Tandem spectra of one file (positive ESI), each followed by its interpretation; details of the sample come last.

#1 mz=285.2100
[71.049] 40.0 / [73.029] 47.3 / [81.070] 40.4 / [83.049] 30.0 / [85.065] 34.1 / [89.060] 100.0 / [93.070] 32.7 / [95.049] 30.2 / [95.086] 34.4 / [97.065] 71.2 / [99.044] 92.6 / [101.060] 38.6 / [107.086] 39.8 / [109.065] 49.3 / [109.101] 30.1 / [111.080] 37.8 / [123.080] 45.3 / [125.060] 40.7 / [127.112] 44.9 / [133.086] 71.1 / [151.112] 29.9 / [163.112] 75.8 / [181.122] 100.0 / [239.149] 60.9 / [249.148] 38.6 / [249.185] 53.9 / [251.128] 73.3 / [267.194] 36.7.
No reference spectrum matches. Formula: undetermined. Low-mass fragments fit 109.101 C8H13+, 107.086 C8H11+, 95.086 C7H11+, 93.070 C7H9+, 81.070 C6H9+, 73.029 C3H5O2+, 71.049 C4H7O+. Eluted at 133 s.

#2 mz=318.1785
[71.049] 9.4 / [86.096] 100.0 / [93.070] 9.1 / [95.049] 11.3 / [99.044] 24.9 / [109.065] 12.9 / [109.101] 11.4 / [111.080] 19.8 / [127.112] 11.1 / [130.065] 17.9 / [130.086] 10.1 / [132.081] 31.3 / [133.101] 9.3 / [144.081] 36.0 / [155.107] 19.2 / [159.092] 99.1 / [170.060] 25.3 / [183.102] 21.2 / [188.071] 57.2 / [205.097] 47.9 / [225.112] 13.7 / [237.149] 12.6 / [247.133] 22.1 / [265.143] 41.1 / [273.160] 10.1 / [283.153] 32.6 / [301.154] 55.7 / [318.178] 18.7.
Likely formula C17H23N3O3 ([M+H]+, ion C17H24N3O3+). Eluted at 124 s.
Structure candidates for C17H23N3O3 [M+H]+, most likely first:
  CC(C)CC(NC(=O)C(N)Cc1c[nH]c2ccccc12)C(=O)O: 19%
  tryptophylisoleucine, CCC(C)C(NC(=O)C(N)Cc1c[nH]c2ccccc12)C(=O)O: 8%
  not listed: 73%
Peak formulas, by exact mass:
  m/z 71.049 C4H7O+
  m/z 86.096 C5H12N+
  m/z 93.070 C7H9+
  m/z 95.049 C6H7O+
  m/z 99.044 C5H7O2+
  m/z 109.065 C7H9O+
  m/z 109.101 C8H13+
  m/z 111.080 C7H11O+
  m/z 127.112 C8H15O+ (loss of C9H9N3O2)
  m/z 130.065 C9H8N+ (loss of C8H16N2O3)
  m/z 130.086 C6H12NO2+ (loss of C11H12N2O)
  m/z 132.081 C9H10N+ (loss of C8H14N2O3)
  m/z 133.101 C10H13+ (loss of C7H11N3O3)
  m/z 144.081 C10H10N+ (loss of C7H14N2O3)
  m/z 155.107 C9H15O2+ (loss of C8H9N3O)
  m/z 159.092 C10H11N2+ (loss of C7H13NO3)
  m/z 170.060 C11H8NO+ (loss of C6H16N2O2)
  m/z 183.102 C10H15O3+ (loss of C7H9N3)
  m/z 188.071 C11H10NO2+ (loss of C6H14N2O)
  m/z 205.097 C11H13N2O2+ (loss of C6H11NO)
  m/z 225.112 C10H15N3O3+•
  m/z 237.149 C14H21O3+ (loss of C3H3N3)
  m/z 247.133 C15H19O3+ (loss of C2H5N3)
  m/z 265.143 C13H19N3O3+•
  m/z 273.160 C16H21N2O2+ (loss of CH3NO)
  m/z 301.154 C17H21N2O3+ (loss of NH3)
  m/z 318.178 C17H24N3O3+ (precursor)

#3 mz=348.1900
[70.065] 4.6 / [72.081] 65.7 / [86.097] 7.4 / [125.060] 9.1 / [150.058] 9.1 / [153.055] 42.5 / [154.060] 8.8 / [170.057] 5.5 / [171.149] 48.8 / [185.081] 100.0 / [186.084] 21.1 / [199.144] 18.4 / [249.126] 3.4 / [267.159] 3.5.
Likely formula C16H27N3O4 ([M+Na]+, ion C16H27N3NaO4+). This ion alone may not settle the call. Eluted at 91 s.
Peak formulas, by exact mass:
  m/z 70.065 C4H8N+
  m/z 72.081 C4H10N+
  m/z 86.097 C5H12N+
  m/z 125.060 C7H9O2+
  m/z 153.055 C8H9O3+ (loss of C8H18N3NaO)
  m/z 171.149 C9H19N2O+ (loss of C7H8NNaO3)
  m/z 185.081 C9H13O4+ (loss of C7H14N3Na)
  m/z 199.144 C10H19N2O2+ (loss of C6H8NNaO2)

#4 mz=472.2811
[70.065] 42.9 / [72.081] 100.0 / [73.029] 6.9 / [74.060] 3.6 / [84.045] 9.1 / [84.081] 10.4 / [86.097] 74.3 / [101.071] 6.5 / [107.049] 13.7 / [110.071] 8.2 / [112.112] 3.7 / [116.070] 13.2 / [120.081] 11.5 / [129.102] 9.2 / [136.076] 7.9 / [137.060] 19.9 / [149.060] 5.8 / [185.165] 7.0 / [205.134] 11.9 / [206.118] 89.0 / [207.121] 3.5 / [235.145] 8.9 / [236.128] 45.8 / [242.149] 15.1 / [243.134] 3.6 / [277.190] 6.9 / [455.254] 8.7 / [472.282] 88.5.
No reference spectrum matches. Tentative formulas, best first: C26H38N3O5+ (score 0.36, explains 100%). Low-mass fragments fit 136.076 C8H10NO+, 120.081 C8H10N+, 116.070 C5H10NO2+, 101.071 C4H9N2O+, 86.097 C5H12N+, 84.081 C5H10N+, 84.045 C4H6NO+, 73.029 C3H5O2+, 72.081 C4H10N+, 70.065 C4H8N+. Possible markers: 86.097 (leucine or isoleucine immonium), 70.065 (proline immonium). Eluted at 123 s.

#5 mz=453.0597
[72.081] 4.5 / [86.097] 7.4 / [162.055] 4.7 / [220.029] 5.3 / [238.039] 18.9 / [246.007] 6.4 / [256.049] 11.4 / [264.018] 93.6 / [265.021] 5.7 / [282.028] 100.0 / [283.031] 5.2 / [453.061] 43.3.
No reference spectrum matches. Tentative formulas, best first: C18H17N2O10S+ (score 0.17, explains 98%). Low-mass fragments fit 86.097 C5H12N+. Eluted at 91 s.

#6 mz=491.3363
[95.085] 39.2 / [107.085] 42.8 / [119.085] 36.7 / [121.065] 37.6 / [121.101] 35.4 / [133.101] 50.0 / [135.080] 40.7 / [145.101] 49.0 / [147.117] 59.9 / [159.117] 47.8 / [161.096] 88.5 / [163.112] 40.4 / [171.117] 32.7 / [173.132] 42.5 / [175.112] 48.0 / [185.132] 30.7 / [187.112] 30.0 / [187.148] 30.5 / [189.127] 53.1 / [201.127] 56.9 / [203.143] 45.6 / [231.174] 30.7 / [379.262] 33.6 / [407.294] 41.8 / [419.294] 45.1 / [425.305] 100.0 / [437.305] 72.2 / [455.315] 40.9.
Likely formula C29H46O6 ([M+H]+, ion C29H47O6+). Eluted at 156 s.
Peak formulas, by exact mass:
  m/z 95.085 C7H11+
  m/z 107.085 C8H11+
  m/z 119.085 C9H11+
  m/z 121.065 C8H9O+
  m/z 121.101 C9H13+
  m/z 133.101 C10H13+
  m/z 135.080 C9H11O+
  m/z 145.101 C11H13+
  m/z 147.117 C11H15+
  m/z 159.117 C12H15+
  m/z 161.096 C11H13O+
  m/z 163.112 C11H15O+
  m/z 171.117 C13H15+
  m/z 173.132 C13H17+
  m/z 175.112 C12H15O+
  m/z 185.132 C14H17+
  m/z 187.112 C13H15O+
  m/z 187.148 C14H19+
  m/z 189.127 C13H17O+
  m/z 201.127 C14H17O+
  m/z 203.143 C14H19O+
  m/z 231.174 C16H23O+
  m/z 379.262 C26H35O2+ (loss of C3H12O4)
  m/z 407.294 C28H39O2+ (loss of CH8O4)
  m/z 419.294 C29H39O2+ (loss of H8O4)
  m/z 425.305 C28H41O3+ (loss of CH6O3)
  m/z 437.305 C29H41O3+ (loss of 3 H2O)
  m/z 455.315 C29H43O4+ (loss of 2 H2O)

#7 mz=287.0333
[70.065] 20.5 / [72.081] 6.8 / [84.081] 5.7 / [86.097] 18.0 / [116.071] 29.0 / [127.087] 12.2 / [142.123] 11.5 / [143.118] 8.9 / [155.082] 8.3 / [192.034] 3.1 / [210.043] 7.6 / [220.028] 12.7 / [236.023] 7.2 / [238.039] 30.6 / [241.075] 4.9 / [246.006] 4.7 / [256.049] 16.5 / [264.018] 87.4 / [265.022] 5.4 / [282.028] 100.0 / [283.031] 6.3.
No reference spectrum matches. Formula: undetermined. Low-mass fragments fit 86.097 C5H12N+, 84.081 C5H10N+, 72.081 C4H10N+, 70.065 C4H8N+. Possible markers: 86.097 (leucine or isoleucine immonium), 70.065 (proline immonium). Eluted at 83 s.

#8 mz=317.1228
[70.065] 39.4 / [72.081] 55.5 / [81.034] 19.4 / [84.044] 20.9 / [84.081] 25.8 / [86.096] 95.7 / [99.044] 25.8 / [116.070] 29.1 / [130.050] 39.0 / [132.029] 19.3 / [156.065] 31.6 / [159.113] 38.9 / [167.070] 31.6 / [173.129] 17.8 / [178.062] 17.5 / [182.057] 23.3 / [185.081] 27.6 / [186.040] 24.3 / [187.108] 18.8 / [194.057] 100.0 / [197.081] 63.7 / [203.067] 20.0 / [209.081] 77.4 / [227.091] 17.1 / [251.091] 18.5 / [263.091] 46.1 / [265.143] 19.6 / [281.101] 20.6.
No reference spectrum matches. Formula: undetermined. Losses from the precursor: 2 H2O to 281.101, 3 H2O to 263.091, C5H8O4 to 185.081. Low-mass fragments fit 130.050 C5H8NO3+, 116.070 C5H10NO2+, 86.096 C5H12N+, 84.081 C5H10N+, 84.044 C4H6NO+, 72.081 C4H10N+, 70.065 C4H8N+. Possible markers: 86.096 (leucine or isoleucine immonium), 84.081 (lysine or pipecolate immonium), 84.044 (glutamate or glutamine fragment). Eluted at 101 s.

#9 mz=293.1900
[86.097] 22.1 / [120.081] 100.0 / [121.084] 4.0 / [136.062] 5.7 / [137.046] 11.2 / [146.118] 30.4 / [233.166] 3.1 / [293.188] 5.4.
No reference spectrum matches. Formula: undetermined. Low-mass fragments fit 86.097 C5H12N+. Possible markers: 86.097 (leucine or isoleucine immonium). Eluted at 143 s.

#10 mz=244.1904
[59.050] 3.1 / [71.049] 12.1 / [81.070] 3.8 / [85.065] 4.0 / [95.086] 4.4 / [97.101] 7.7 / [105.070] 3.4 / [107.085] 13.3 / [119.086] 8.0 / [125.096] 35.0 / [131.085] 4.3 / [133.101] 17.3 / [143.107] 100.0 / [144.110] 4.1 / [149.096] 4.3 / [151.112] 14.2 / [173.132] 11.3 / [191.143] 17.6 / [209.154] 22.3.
Likely formula C13H22O3 ([M+NH4]+, ion C13H26NO3+). Eluted at 155 s.
Peak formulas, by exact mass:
  m/z 71.049 C4H7O+ (loss of C9H19NO2)
  m/z 95.086 C7H11+ (loss of C6H15NO3)
  m/z 97.101 C7H13+ (loss of C6H13NO3)
  m/z 107.085 C8H11+ (loss of C5H15NO3)
  m/z 119.086 C9H11+ (loss of C4H15NO3)
  m/z 125.096 C8H13O+ (loss of C5H13NO2)
  m/z 131.085 C10H11+ (loss of C3H15NO3)
  m/z 133.101 C10H13+ (loss of C3H13NO3)
  m/z 143.107 C8H15O2+ (loss of C5H11NO)
  m/z 149.096 C10H13O+ (loss of C3H13NO2)
  m/z 151.112 C10H15O+ (loss of C3H11NO2)
  m/z 173.132 C13H17+ (loss of H9NO3)
  m/z 191.143 C13H19O+ (loss of 2 H2O + NH3)
  m/z 209.154 C13H21O2+ (loss of H2O + NH3)

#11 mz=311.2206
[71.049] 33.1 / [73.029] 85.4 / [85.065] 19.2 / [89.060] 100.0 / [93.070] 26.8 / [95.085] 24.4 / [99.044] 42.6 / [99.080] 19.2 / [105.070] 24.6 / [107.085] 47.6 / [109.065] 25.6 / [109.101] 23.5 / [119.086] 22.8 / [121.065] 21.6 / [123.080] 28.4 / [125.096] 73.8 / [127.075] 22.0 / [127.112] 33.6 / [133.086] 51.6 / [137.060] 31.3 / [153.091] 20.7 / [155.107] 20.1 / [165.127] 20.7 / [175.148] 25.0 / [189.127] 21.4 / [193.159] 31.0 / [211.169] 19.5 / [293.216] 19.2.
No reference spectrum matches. Formula: undetermined. Low-mass fragments fit 119.086 C9H11+, 109.101 C8H13+, 107.085 C8H11+, 105.070 C8H9+, 95.085 C7H11+, 93.070 C7H9+, 89.060 C4H9O2+, 73.029 C3H5O2+, 71.049 C4H7O+. Possible markers: 89.060 (polyethylene glycol unit). Eluted at 132 s.

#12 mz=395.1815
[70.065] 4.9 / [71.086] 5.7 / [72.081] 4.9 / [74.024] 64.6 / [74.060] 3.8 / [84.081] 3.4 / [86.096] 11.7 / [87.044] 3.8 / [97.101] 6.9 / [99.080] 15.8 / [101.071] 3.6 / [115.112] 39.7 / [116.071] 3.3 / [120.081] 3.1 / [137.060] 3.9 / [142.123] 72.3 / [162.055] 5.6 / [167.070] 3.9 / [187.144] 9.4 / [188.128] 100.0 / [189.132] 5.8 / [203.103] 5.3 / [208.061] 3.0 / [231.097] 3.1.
Likely formula C19H26N2O7 ([M+H]+, ion C19H27N2O7+). Eluted at 91 s.
Peak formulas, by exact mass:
  m/z 70.065 C4H8N+
  m/z 71.086 C5H11+
  m/z 72.081 C4H10N+
  m/z 74.024 C2H4NO2+
  m/z 86.096 C5H12N+
  m/z 97.101 C7H13+
  m/z 99.080 C6H11O+
  m/z 115.112 C7H15O+
  m/z 142.123 C8H16NO+
  m/z 162.055 C9H8NO2+
  m/z 187.144 C9H19N2O2+
  m/z 188.128 C9H18NO3+
  m/z 203.103 C8H15N2O4+ (loss of C11H12O3)

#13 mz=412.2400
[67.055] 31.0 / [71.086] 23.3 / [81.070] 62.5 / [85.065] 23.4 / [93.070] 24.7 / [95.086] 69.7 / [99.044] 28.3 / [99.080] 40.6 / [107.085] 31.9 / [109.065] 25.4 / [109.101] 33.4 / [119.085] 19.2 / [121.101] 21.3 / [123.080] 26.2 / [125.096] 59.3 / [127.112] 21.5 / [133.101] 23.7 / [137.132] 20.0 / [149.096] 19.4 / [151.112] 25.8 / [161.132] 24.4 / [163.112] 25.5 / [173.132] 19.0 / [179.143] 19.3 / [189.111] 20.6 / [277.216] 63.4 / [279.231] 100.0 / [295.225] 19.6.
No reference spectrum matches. Formula: undetermined. Low-mass fragments fit 173.132 C13H17+, 161.132 C12H17+, 137.132 C10H17+, 133.101 C10H13+, 121.101 C9H13+, 119.085 C9H11+, 109.101 C8H13+, 107.085 C8H11+, 95.086 C7H11+, 93.070 C7H9+, 81.070 C6H9+, 71.086 C5H11+, 67.055 C5H7+. Eluted at 162 s.

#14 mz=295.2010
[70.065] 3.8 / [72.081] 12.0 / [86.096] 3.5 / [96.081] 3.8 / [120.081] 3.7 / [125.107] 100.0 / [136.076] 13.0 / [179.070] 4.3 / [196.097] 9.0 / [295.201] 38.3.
Ion formula probably C16H27N2O3+. Eluted at 104 s.
Peak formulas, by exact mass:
  m/z 72.081 C4H10N+
  m/z 125.107 C7H13N2+ (loss of C9H14O3)
  m/z 136.076 C8H10NO+ (loss of C8H17NO2)
  m/z 179.070 C10H11O3+ (loss of C6H16N2)
  m/z 196.097 C10H14NO3+ (loss of C6H13N)
  m/z 295.201 C16H27N2O3+ (precursor)

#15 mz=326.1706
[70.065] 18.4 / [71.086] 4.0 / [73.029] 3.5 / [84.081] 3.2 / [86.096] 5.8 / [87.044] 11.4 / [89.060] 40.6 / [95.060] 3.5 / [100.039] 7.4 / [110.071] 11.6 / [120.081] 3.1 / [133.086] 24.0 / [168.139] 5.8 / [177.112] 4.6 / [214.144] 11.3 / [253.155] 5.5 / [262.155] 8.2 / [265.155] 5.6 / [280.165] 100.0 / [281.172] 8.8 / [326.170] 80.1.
Likely formula C15H23N3O5 ([M+H]+, ion C15H24N3O5+). Eluted at 92 s.
Structure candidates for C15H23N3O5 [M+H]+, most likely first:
  O=C(O)CCCCCCCC(=O)NC(Cc1cnc[nH]1)C(=O)O (in silico): 13%
  not listed: 87%
Peak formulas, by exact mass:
  m/z 70.065 C4H8N+
  m/z 71.086 C5H11+
  m/z 86.096 C5H12N+
  m/z 87.044 C4H7O2+
  m/z 89.060 C4H9O2+
  m/z 100.039 C4H6NO2+
  m/z 110.071 C5H8N3+
  m/z 133.086 C6H13O3+ (loss of C9H11N3O2)
  m/z 168.139 C10H18NO+ (loss of C5H6N2O4)
  m/z 177.112 C8H17O4+ (loss of C7H7N3O)
  m/z 214.144 C11H20NO3+ (loss of C4H4N2O2)
  m/z 253.155 C13H21N2O3+ (loss of C2H3NO2)
  m/z 262.155 C14H20N3O2+ (loss of CH2O2 + H2O)
  m/z 265.155 C14H21N2O3+ (loss of CH3NO2)
  m/z 280.165 C14H22N3O3+ (loss of CH2O2)
  m/z 326.170 C15H24N3O5+ (precursor)

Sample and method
Source given for the study: environmental samples
Mass spectrometer: Q Exactive
Preparation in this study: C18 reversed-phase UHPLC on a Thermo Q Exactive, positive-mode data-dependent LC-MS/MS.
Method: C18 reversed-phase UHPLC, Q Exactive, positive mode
Data set: EMP 500 Metabolomics
Repository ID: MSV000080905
